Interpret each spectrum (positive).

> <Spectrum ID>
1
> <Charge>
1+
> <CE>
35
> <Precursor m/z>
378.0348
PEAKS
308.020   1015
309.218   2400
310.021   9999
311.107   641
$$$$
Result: Likely inorganic or metal-containing ion. This scan alone may not settle the call. tR 221 s.

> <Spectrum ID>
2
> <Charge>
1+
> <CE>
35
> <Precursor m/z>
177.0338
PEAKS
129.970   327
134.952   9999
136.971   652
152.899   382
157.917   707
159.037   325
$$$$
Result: Likely inorganic or metal-containing ion. This scan alone may not settle the call. tR 221 s.

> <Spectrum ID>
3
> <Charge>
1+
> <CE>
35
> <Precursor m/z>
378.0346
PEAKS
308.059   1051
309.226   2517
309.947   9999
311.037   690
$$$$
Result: Likely inorganic or metal-containing ion. This scan alone may not settle the call. tR 223 s.

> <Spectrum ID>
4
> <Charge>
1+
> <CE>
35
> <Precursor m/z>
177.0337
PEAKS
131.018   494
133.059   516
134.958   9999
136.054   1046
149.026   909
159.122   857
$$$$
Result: Likely inorganic or metal-containing ion. This scan alone may not settle the call. tR 224 s.

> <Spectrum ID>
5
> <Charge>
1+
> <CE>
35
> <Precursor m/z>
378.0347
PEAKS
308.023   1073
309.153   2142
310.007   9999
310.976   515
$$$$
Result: Likely inorganic or metal-containing ion. This scan alone may not settle the call. tR 225 s.

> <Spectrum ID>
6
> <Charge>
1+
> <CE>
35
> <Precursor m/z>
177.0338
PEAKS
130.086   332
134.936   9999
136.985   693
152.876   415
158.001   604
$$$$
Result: Likely inorganic or metal-containing ion. This scan alone may not settle the call. tR 225 s.

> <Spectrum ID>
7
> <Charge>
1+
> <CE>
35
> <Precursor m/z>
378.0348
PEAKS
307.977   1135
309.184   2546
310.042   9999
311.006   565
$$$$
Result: Likely inorganic or metal-containing ion. This scan alone may not settle the call. tR 227 s.

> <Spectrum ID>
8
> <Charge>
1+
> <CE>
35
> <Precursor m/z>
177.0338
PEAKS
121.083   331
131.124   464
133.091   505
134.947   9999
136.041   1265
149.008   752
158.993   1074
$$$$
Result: Likely inorganic or metal-containing ion. This scan alone may not settle the call. tR 227 s.

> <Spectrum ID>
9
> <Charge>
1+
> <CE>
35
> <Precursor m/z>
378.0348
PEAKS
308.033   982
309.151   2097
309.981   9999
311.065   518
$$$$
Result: Likely inorganic or metal-containing ion. This scan alone may not settle the call. tR 229 s.

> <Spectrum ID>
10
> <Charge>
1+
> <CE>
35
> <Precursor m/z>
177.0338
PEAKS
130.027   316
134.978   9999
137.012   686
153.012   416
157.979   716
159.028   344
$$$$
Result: Likely inorganic or metal-containing ion. This scan alone may not settle the call. tR 229 s.

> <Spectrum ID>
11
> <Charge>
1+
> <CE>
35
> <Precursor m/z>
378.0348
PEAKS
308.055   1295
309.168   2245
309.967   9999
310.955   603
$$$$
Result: Likely inorganic or metal-containing ion. This scan alone may not settle the call. tR 231 s.

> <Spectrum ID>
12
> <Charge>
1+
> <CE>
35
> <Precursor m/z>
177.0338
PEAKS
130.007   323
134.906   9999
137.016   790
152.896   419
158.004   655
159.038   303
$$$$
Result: Likely inorganic or metal-containing ion. This scan alone may not settle the call. tR 231 s.

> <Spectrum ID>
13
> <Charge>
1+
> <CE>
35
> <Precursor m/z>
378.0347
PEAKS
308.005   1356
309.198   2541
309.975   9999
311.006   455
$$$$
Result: Likely inorganic or metal-containing ion. This scan alone may not settle the call. tR 233 s.

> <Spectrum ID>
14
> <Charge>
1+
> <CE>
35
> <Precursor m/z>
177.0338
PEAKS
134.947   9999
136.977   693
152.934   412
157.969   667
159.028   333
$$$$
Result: Likely inorganic or metal-containing ion. This scan alone may not settle the call. tR 233 s.

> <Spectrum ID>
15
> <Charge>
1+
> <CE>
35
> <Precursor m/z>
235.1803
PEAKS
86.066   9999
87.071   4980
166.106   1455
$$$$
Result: Tentative composition C14H23N2O+. Much of the strong signal is not assigned to this ion. tR 234 s.

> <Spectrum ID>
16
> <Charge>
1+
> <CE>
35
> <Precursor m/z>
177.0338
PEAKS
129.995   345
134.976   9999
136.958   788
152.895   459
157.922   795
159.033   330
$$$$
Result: Likely inorganic or metal-containing ion. tR 235 s.

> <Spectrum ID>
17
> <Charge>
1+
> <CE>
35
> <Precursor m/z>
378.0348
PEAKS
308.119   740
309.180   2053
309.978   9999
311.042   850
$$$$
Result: Likely inorganic or metal-containing ion. This scan alone may not settle the call. tR 237 s.

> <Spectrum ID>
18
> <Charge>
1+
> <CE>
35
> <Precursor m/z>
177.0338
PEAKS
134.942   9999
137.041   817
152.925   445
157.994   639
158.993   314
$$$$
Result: Likely inorganic or metal-containing ion. tR 237 s.

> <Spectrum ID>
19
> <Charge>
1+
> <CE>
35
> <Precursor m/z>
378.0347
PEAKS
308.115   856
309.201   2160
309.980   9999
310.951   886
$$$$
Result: Likely inorganic or metal-containing ion. This scan alone may not settle the call. tR 239 s.

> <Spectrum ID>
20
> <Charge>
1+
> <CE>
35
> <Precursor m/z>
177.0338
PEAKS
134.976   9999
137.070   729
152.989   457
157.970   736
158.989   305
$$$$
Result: Likely inorganic or metal-containing ion. This scan alone may not settle the call. tR 239 s.

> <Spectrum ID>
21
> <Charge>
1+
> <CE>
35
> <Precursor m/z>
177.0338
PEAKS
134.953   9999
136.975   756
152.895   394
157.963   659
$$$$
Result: Likely inorganic or metal-containing ion. tR 241 s.

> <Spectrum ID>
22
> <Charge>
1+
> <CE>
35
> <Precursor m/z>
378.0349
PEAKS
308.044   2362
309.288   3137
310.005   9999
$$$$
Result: Likely inorganic or metal-containing ion. This scan alone may not settle the call. tR 243 s.

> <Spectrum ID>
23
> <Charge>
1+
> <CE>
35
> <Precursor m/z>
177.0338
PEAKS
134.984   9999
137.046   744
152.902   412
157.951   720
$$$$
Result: Likely inorganic or metal-containing ion. This scan alone may not settle the call. tR 243 s.

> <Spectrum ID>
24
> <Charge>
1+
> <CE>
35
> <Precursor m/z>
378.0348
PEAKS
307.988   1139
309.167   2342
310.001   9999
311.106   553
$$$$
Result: Likely inorganic or metal-containing ion. This scan alone may not settle the call. tR 245 s.

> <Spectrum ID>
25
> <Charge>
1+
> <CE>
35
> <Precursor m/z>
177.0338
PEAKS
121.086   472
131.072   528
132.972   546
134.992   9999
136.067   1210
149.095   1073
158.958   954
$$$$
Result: Likely inorganic or metal-containing ion. This scan alone may not settle the call. tR 246 s.

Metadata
Listed for the study as a whole: Jatropha curcas, blank sample
Mass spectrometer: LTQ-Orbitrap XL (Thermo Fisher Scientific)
Sample: organism: Jatropha curcas; tissue: fruit; isolate: KDRI2022_SE15_JC0003
Project: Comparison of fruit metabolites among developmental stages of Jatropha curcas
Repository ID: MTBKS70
